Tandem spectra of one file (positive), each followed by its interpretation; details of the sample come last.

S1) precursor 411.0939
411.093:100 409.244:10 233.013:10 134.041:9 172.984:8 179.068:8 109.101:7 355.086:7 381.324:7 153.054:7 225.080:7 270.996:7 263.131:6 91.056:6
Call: Tentative composition C20H15F3N2NaO3+. This ion alone may not settle the call. Retention time: 6.5 min.

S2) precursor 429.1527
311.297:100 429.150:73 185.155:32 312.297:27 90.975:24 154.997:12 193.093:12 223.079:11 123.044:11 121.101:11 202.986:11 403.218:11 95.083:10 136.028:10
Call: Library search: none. No formula scored well. By mass alone: 121.101 C9H13+. Retention time: 6.3 min.

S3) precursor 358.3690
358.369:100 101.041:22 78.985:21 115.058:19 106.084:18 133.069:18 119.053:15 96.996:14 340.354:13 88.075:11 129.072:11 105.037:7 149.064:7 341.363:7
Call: Tentative composition C22H48NO2+. Some main peaks are unassigned, so the spectrum may be mixed. Retention time: 6.2 min.

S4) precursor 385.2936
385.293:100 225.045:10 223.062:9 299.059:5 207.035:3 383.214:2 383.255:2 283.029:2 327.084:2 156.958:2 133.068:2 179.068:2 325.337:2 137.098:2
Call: Likely siloxane background ion. A better scan would help confirm this. Retention time: 6.6 min.

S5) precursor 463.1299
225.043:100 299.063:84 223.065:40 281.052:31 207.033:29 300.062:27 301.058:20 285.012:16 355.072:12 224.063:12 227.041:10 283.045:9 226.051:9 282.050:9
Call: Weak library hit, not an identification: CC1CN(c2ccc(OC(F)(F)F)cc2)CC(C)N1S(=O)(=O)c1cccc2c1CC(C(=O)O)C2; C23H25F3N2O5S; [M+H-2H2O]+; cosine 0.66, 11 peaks. No formula scored well. Retention time: 6.8 min.

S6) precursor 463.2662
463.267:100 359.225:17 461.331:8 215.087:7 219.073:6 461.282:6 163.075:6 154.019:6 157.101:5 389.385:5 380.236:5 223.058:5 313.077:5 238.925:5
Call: Tentative composition C24H40NaO7+. A better scan would help confirm this. Retention time: 6.5 min.

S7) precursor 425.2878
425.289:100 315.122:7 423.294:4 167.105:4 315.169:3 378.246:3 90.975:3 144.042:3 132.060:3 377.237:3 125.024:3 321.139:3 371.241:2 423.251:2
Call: Tentative composition C22H42NaO6+. A better scan would help confirm this. Retention time: 6.9 min.

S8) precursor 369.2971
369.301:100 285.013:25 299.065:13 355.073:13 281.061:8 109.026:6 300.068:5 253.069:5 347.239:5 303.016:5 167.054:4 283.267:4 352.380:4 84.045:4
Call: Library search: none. No formula scored well. By mass alone: 84.045 C4H6NO+. Possible markers: 84.045 (glutamate or glutamine fragment). Retention time: 6.8 min.

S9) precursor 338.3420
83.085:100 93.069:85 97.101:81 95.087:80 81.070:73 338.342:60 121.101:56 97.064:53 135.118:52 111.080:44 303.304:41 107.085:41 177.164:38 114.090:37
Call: C22H44NO+; most likely C22H43NO as [M+H]+. No structure assigned. Class: Fatty Acyls. Retention time: 6.4 min.
Fragment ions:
338.342 C22H44NO+ precursor
303.304 C22H39+ (H2O + NH3 lost)
177.164 C13H21+
135.118 C10H15+
121.101 C9H13+
111.080 C7H11O+
107.085 C8H11+
97.101 C7H13+
97.064 C6H9O+
93.069 C7H9+
83.085 C6H11+
81.070 C6H9+

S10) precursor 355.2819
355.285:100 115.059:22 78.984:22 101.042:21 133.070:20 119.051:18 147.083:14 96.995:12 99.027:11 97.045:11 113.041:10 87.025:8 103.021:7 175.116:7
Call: Tentative composition C21H39O4+. A better scan would help confirm this. Some main peaks are unassigned, so the spectrum may be mixed. Retention time: 6.7 min.

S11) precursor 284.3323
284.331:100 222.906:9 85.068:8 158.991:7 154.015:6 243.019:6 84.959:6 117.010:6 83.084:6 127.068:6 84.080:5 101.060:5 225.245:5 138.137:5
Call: Tentative composition C19H42N+. A better scan would help confirm this. Retention time: 6.1 min.

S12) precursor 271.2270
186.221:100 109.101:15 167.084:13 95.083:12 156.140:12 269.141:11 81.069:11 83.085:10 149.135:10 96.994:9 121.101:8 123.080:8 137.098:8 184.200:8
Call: Tentative composition C16H31O3+. The call may need more than this one scan. Retention time: 6.4 min.

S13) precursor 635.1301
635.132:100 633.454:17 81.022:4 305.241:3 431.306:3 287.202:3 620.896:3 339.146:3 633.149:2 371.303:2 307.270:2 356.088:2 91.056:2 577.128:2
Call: Likely inorganic or metal-containing ion. A better scan would help confirm this. Retention time: 6.9 min.

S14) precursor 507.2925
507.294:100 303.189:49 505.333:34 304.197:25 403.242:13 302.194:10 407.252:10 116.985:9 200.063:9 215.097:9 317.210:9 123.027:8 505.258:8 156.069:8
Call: Tentative composition C26H44NaO8+. A better scan would help confirm this. Retention time: 6.5 min.

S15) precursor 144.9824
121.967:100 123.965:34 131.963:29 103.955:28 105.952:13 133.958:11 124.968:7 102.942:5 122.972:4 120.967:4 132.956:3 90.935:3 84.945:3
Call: Likely inorganic or metal-containing ion. Retention time: 6.8 min.

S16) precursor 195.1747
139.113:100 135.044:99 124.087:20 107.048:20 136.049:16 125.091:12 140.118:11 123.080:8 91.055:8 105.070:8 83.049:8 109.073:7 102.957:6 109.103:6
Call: Tentative composition C13H23O+. Retention time: 6.2 min.

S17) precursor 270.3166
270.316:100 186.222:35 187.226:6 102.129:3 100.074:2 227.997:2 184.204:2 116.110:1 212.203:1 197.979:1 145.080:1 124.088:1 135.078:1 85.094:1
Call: Ion formula C18H40N+; adduct and structure open. Class: Organonitrogen compounds. A better scan would help confirm this. Retention time: 7.0 min.
Fragment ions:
270.316 C18H40N+ precursor
186.222 C12H28N+ (C6H12 lost)
102.129 C6H16N+

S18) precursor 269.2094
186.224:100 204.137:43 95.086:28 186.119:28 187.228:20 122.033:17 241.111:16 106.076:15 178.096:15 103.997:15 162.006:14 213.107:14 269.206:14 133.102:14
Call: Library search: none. No formula scored well. By mass alone: 95.086 C7H11+. Retention time: 6.3 min.

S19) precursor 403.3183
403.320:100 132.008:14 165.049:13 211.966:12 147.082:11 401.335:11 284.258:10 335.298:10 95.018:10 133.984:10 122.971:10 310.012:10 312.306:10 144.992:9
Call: Tentative composition C26H43O3+. A better scan would help confirm this. Retention time: 7.0 min.

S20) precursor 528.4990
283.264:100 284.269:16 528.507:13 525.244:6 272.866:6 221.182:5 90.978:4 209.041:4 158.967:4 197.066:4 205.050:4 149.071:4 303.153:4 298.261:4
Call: Tentative composition C32H66NO4+. Class: Fatty Acyls. Retention time: 6.8 min.
Chance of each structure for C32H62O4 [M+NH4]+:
ethyl 12-dodecanoyloxyoctadecanoate, CCCCCCCCCCCC(=O)OC(CCCCCC)CCCCCCCCCCC(=O)OCC: 0.04
diundecan-6-yl decanedioate, CCCCCC(CCCCC)OC(=O)CCCCCCCCC(=O)OC(CCCCC)CCCCC: 0.03
4-tetradecanoyloxybutyl tetradecanoate, CCCCCCCCCCCCCC(=O)OCCCCOC(=O)CCCCCCCCCCCCC: 0.03
not listed: 0.90
Fragment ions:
283.264 C18H35O2+

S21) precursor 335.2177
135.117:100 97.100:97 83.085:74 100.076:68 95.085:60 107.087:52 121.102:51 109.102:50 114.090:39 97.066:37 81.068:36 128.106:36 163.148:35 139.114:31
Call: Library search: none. No formula scored well. By mass alone: 163.148 C12H19+, 135.117 C10H15+, 100.076 C5H10NO+, 95.085 C7H11+, 83.085 C6H11+. Retention time: 6.5 min.

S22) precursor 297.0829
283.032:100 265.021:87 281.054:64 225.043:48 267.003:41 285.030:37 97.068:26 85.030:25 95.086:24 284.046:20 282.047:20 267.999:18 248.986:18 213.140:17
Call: Likely siloxane background ion. A better scan would help confirm this. Retention time: 6.6 min.

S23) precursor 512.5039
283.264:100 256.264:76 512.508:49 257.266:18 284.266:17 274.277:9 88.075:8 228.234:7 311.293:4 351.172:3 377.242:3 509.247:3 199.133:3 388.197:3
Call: Ion formula C32H66NO3+; adduct and structure open. A better scan would help confirm this. Retention time: 6.7 min.
Fragment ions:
512.508 C32H66NO3+ precursor
311.293 C20H39O2+
283.264 C18H35O2+
256.264 C16H34NO+
88.075 C4H10NO+

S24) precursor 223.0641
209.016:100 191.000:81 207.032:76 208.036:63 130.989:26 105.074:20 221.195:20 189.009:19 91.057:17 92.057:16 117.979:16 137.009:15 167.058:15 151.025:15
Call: Likely siloxane background ion. A better scan would help confirm this. Retention time: 6.6 min.

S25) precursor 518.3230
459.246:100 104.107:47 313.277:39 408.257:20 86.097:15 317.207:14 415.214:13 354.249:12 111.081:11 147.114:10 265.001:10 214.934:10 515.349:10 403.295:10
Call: Likely the lipid LPC 16:0 (C24H50NO7P, [M+Na]+). Retention time: 6.2 min.
Fragment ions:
459.246 C21H41NaO7P+ (C3H9N lost)
313.277 C22H35N+•
111.081 C7H11O+
104.107 C5H14NO+
86.097 C5H12N+

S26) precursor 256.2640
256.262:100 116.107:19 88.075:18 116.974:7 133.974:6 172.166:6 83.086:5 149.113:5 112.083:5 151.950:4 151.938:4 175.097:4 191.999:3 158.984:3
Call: C16H34NO+; most likely C16H33NO as [M+H]+. No structure assigned. Retention time: 6.9 min.

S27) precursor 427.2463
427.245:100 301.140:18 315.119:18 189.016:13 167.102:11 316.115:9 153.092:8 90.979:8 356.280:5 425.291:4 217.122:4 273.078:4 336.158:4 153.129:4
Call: Tentative composition C24H36NaO5+. Retention time: 6.9 min.

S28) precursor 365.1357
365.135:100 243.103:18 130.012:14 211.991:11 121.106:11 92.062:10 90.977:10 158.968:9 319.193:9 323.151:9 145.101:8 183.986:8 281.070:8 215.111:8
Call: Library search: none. No formula scored well. By mass alone: 145.101 C11H13+. Retention time: 6.4 min.

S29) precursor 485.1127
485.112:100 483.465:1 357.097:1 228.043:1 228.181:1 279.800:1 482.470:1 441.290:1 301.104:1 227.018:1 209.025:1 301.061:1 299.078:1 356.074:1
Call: Ion formula C23H21F3N2NaO3S+; adduct and structure open. This ion alone may not settle the call. Retention time: 6.8 min.
Fragment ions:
485.112 C23H21F3N2NaO3S+ precursor
227.018 C10H8FO3S+

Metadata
Acquired on: maXis
Sample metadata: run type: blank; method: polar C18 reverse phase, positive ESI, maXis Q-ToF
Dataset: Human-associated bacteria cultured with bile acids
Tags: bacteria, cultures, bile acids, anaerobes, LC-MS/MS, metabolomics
